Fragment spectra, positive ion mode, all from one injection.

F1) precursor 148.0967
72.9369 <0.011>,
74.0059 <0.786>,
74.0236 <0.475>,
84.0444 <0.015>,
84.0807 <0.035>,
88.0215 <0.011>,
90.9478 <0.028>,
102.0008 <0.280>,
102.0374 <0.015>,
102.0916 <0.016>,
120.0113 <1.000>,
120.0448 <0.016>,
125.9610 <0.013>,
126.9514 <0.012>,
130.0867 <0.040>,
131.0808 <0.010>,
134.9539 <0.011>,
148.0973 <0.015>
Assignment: The ion is C6H14NO3+. Some main peaks are unassigned, so the spectrum may be mixed. Elutes at 160 s.

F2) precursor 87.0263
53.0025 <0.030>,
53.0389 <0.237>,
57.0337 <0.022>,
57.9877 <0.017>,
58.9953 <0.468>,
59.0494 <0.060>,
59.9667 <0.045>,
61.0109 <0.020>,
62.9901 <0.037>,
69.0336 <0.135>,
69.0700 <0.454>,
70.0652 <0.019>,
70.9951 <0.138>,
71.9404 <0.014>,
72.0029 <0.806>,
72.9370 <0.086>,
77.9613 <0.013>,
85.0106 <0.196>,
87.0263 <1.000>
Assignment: Tentative composition C4H7S+. This spectrum alone may not be enough to confirm it. Elutes at 162 s.
Peak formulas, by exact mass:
53.0389 C4H5+ (loss of H2S)
58.9953 C2H3S+ (loss of C2H4)
70.9951 C3H3S+ (loss of CH4)
87.0263 C4H7S+ (precursor)

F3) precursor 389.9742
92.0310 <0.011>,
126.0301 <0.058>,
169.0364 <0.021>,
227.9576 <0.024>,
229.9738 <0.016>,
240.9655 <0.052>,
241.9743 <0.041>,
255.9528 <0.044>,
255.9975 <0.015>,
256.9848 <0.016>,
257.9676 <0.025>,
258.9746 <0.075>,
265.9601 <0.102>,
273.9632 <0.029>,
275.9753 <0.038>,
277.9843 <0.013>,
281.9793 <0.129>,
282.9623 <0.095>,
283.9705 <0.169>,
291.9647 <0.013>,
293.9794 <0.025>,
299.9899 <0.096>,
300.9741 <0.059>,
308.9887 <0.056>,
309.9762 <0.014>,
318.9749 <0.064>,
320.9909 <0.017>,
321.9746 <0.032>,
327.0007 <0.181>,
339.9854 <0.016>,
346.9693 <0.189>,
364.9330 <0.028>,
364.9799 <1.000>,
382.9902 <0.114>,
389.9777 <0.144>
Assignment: Likely inorganic or metal-containing ion. Elutes at 164 s.

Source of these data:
Source: Homo sapiens
Method: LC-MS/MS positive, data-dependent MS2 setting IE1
Material: plasma (reference material SRM 1950)
Title: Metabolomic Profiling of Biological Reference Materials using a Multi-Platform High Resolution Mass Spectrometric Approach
